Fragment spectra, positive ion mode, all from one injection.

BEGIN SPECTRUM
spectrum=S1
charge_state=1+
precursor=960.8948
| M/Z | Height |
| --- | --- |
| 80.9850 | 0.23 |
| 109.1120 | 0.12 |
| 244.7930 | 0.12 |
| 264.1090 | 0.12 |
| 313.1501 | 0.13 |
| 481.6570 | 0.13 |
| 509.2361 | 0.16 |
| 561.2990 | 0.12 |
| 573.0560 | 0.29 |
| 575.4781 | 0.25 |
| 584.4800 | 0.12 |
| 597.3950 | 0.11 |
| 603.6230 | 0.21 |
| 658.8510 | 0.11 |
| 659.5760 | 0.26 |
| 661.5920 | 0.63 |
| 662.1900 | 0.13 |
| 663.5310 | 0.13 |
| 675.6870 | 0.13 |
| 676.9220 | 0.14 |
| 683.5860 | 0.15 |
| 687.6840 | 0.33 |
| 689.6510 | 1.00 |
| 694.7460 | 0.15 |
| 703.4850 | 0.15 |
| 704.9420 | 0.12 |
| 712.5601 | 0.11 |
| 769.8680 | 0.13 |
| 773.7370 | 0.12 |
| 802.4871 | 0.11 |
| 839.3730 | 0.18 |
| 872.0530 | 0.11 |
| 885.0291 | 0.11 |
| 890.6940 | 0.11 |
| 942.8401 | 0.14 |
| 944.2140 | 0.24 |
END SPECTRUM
Best ion formula, uncertain: C61H118NO6+. Much of the strong signal is not assigned to this ion. RT = 2831 s

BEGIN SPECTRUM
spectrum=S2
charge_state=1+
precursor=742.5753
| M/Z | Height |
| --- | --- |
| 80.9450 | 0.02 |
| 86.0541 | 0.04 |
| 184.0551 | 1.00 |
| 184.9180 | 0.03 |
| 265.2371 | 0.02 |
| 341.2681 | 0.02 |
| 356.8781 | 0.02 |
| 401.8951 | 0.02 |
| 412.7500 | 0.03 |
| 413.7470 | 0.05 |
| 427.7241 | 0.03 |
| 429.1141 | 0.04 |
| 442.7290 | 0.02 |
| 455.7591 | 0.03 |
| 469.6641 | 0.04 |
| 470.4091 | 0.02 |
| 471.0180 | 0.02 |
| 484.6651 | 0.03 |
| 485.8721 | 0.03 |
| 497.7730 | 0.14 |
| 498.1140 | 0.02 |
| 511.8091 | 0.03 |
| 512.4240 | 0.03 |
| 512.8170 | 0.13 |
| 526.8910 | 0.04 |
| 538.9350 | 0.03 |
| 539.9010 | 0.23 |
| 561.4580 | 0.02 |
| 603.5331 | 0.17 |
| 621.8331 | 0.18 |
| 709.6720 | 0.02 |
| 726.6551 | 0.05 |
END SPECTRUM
Best ion formula, uncertain: C42H81NO7P+. This ion alone may not settle the call. Much of the strong signal is not assigned to this ion. RT = 2812 s

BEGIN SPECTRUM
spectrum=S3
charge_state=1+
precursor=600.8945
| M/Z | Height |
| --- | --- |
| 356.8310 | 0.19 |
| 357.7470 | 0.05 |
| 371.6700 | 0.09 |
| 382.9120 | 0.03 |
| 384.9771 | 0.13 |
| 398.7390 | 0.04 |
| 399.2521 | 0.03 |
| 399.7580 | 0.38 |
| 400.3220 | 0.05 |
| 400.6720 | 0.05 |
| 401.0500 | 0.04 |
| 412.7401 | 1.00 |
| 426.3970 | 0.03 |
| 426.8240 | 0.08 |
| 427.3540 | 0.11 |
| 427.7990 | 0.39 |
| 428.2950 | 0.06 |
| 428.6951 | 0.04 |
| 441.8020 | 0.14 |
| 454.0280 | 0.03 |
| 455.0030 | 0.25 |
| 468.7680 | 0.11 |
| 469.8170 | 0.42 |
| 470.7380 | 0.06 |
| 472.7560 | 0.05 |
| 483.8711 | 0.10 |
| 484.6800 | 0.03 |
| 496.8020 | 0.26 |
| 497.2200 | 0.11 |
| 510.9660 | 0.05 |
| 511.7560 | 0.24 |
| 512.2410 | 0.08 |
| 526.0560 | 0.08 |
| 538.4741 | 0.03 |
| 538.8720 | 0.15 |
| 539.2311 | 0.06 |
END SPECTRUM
Likely inorganic or metal-containing ion. RT = 2829 s

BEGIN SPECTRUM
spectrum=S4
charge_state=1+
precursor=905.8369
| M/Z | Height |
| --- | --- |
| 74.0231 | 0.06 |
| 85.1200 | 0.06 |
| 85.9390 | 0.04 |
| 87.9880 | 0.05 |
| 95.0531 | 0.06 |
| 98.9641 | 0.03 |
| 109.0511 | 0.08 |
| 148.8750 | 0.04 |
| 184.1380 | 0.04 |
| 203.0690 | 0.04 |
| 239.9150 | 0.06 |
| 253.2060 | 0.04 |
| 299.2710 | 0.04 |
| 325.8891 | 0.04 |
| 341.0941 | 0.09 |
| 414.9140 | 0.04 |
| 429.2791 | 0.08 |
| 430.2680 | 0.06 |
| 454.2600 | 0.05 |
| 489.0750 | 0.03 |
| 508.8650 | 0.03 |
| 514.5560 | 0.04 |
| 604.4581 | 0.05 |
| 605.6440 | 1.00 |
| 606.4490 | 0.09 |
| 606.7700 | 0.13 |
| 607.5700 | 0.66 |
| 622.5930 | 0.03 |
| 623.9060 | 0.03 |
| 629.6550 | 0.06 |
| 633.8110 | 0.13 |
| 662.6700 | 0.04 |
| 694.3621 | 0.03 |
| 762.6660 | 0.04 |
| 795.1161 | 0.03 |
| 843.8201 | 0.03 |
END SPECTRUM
Ion formula C57H110NO6+; adduct and structure open. Likely class: Glycerolipids. What was isolated is the M+1 isotope of that ion. RT = 2823 s

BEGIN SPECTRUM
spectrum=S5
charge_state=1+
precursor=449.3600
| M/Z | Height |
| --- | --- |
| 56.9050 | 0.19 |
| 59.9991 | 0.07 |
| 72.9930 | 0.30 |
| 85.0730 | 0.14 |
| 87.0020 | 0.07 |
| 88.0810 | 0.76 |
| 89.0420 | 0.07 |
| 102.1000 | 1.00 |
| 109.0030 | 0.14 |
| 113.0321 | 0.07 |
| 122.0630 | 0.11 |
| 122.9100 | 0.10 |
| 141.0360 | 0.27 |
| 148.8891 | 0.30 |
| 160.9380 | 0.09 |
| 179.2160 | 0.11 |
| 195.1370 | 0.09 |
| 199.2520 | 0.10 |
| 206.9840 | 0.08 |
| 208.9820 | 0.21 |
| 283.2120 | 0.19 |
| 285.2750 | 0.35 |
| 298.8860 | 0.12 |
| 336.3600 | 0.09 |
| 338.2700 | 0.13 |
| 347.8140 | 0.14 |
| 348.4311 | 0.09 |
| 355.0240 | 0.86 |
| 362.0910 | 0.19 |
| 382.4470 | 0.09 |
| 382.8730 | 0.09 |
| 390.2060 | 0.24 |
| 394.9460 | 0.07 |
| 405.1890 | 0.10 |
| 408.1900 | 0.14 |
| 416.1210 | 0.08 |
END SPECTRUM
Ion formula C26H50NaO4+; adduct and structure open. This ion alone may not settle the call. Much of the strong signal is not assigned to this ion. RT = 2812 s

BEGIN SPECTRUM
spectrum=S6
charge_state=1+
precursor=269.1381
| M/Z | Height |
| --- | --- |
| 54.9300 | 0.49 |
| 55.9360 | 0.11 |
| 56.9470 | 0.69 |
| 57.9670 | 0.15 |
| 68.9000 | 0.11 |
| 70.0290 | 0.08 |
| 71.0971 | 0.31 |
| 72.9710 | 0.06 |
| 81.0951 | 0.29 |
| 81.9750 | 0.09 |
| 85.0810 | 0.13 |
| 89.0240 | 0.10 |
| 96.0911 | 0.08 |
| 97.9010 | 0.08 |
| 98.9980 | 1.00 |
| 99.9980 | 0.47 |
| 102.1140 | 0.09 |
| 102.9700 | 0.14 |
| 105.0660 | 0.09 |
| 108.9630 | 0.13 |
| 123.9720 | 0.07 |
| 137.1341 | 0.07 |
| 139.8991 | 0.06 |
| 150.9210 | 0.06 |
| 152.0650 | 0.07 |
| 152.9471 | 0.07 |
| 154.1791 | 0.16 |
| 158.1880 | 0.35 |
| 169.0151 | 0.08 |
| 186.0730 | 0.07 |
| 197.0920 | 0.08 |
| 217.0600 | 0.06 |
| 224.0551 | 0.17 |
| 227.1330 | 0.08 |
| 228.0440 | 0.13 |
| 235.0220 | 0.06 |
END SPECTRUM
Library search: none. No formula scored well. RT = 2830 s

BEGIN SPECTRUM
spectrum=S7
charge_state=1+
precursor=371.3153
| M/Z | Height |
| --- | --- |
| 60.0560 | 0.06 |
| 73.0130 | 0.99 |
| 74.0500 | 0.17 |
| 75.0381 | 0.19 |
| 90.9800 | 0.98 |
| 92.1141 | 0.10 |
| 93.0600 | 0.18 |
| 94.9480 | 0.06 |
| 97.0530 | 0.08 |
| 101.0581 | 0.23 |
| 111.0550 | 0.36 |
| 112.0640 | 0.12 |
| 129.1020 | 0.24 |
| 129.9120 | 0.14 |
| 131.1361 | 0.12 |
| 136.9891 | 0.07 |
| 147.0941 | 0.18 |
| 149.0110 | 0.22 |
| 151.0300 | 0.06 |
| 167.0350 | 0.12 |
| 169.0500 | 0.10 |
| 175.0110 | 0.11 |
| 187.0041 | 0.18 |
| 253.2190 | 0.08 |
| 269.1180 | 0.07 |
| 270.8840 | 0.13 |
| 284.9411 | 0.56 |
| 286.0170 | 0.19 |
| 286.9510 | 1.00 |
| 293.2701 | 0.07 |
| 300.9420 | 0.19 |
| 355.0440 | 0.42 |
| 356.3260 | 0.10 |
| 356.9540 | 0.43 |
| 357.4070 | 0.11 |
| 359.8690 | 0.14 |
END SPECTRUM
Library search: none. No formula scored well. RT = 2825 s

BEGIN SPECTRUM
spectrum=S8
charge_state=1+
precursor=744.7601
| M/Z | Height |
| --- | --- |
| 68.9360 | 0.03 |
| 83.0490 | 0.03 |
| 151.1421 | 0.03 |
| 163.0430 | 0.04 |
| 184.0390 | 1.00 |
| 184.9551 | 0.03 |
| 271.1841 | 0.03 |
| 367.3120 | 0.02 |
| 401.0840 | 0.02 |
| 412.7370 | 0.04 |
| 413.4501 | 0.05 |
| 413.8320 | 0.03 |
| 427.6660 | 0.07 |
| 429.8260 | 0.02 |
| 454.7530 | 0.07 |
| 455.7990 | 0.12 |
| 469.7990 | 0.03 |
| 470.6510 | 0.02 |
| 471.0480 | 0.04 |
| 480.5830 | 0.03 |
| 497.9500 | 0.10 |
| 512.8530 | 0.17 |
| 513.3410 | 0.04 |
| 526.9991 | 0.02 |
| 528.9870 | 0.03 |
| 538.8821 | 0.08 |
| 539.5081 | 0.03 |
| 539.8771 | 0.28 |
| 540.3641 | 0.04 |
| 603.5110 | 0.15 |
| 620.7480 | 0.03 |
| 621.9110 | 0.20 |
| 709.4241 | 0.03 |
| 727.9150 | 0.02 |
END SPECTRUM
Best ion formula, uncertain: C50H98NO2+. RT = 2830 s

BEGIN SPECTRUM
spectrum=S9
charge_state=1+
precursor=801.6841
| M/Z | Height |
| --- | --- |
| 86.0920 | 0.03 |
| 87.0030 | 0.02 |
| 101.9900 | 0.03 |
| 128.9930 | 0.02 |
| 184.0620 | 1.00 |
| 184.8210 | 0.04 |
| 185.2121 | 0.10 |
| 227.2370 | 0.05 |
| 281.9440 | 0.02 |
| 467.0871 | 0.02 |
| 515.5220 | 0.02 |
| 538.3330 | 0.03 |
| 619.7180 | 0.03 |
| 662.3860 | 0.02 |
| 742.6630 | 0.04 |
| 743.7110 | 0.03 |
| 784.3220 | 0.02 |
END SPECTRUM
Best ion formula, uncertain: C46H94N2O6P+. RT = 2826 s

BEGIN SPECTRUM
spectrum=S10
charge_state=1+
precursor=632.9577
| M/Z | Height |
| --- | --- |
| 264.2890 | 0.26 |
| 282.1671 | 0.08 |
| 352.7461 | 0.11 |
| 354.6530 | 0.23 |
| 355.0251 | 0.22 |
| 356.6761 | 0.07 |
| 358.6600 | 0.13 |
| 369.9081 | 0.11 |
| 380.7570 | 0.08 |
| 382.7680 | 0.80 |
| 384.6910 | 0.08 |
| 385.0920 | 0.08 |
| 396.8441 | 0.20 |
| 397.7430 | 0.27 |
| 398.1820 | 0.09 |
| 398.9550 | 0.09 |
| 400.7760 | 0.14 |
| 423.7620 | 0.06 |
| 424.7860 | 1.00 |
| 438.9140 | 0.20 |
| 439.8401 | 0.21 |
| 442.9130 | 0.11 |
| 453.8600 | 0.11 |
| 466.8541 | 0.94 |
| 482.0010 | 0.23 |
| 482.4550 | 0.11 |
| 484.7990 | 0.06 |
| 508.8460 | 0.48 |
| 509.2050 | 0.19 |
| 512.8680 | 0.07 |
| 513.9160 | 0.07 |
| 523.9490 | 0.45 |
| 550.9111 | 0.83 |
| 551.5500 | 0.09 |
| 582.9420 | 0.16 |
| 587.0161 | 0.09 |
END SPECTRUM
Likely inorganic or metal-containing ion. RT = 2810 s

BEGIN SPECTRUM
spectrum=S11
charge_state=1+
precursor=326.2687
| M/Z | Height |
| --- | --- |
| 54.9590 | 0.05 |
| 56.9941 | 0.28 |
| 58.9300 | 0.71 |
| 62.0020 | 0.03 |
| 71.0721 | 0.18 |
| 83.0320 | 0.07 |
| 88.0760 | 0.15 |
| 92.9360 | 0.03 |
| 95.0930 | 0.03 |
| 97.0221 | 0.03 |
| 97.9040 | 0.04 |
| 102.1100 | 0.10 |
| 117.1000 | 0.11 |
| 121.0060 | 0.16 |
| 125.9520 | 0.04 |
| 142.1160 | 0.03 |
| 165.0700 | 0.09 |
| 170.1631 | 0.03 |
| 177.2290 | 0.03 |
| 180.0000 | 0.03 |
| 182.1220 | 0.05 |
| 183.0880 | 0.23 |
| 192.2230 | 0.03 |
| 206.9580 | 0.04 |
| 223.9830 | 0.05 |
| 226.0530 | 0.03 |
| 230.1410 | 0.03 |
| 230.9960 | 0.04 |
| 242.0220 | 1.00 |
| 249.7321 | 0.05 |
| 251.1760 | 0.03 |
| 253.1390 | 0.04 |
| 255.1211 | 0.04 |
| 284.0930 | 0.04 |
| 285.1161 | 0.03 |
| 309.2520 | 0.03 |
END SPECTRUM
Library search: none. No formula scored well. RT = 2809 s

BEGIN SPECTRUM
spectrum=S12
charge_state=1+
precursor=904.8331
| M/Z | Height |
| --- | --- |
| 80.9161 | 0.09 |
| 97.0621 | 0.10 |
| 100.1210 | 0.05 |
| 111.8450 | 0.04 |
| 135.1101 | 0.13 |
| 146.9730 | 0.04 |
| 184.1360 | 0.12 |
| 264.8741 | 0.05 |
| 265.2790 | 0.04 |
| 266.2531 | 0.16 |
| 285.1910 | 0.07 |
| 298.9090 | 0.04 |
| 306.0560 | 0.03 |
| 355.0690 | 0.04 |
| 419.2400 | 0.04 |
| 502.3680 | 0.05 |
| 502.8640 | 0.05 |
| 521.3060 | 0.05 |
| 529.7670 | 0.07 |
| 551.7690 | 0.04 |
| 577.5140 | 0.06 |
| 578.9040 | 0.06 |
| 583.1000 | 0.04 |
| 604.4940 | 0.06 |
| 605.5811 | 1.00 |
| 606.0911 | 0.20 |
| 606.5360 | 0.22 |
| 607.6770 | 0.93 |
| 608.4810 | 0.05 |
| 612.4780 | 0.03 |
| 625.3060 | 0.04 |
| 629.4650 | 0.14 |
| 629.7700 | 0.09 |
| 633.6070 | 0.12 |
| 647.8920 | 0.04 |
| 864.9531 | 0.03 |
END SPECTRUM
Best ion formula, uncertain: C57H110NO6+. RT = 2836 s

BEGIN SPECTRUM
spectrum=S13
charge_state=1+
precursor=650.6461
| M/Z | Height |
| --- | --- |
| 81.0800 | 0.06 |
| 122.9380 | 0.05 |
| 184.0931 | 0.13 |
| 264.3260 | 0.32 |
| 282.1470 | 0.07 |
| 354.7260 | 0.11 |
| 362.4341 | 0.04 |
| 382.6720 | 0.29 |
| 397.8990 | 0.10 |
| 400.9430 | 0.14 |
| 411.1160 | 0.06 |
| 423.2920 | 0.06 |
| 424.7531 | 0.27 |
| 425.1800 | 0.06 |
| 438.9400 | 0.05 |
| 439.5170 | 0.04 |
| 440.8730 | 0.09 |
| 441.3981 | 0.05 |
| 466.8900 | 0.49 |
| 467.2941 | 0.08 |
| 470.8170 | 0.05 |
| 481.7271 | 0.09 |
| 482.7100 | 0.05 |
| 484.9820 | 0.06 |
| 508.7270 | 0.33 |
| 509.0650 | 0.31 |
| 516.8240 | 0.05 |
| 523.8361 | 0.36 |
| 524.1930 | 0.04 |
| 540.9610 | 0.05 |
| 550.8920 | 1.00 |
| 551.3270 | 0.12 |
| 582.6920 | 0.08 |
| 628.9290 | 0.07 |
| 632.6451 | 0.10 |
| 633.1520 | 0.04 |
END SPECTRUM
Likely inorganic or metal-containing ion. RT = 2836 s

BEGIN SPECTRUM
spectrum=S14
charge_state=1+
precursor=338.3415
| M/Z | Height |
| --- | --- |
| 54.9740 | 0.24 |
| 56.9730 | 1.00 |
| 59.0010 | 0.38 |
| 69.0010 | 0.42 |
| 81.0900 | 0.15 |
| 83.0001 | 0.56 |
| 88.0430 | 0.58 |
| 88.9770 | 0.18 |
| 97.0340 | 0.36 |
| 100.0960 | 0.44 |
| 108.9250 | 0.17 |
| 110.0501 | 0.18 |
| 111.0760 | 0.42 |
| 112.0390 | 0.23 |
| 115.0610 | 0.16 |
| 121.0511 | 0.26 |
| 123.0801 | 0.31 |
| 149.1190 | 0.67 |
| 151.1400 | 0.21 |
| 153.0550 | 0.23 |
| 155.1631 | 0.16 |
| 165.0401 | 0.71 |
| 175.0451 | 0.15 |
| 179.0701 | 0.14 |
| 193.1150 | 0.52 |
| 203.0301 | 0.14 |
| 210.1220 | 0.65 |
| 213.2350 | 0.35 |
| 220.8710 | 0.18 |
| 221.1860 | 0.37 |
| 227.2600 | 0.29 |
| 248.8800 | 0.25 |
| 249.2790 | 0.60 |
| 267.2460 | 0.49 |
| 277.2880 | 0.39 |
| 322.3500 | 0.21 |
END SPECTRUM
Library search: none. No formula scored well. RT = 2831 s

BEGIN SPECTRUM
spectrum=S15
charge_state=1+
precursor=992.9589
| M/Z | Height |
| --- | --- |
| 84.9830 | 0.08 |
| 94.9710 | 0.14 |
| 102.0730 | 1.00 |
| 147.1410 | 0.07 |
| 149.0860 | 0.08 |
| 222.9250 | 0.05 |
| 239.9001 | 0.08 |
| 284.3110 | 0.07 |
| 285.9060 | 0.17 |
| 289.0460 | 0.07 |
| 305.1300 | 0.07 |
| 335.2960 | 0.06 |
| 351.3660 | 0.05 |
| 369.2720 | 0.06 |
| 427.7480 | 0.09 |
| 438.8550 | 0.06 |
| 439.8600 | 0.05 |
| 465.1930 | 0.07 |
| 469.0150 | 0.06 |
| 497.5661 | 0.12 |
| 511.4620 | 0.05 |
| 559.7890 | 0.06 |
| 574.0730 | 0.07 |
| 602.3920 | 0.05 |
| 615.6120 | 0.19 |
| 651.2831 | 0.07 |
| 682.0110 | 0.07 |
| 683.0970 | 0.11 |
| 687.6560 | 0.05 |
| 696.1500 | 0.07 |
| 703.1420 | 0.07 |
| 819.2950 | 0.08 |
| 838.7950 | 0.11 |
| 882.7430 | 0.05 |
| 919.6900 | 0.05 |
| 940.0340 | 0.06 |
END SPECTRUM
Best ion formula, uncertain: C63H126NO6+. Much of the strong signal is not assigned to this ion. RT = 2817 s

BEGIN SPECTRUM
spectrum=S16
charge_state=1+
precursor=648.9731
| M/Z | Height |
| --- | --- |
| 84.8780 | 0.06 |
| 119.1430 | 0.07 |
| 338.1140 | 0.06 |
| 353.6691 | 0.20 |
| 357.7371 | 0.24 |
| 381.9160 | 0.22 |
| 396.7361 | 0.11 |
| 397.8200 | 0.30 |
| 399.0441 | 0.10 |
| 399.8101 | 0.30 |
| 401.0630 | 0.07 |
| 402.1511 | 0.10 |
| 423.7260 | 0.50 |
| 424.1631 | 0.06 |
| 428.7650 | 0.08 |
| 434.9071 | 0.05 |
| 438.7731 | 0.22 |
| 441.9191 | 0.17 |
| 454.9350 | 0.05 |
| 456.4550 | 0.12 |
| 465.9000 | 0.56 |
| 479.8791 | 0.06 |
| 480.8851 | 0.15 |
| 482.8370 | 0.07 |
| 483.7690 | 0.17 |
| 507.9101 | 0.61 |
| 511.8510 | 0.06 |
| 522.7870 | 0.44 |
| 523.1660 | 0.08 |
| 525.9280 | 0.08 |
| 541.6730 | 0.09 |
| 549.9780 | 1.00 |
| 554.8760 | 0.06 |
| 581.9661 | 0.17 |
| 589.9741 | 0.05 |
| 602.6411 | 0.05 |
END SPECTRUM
Likely inorganic or metal-containing ion. RT = 2809 s

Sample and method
Organism or sample type: Homo sapiens
Acquired on: Orbitrap Eclipse
Sample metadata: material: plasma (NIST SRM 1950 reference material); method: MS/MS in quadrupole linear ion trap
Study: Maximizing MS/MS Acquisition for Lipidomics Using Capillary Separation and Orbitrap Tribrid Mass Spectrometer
Keywords: lipidomics, nanoLC, tribrid instrument
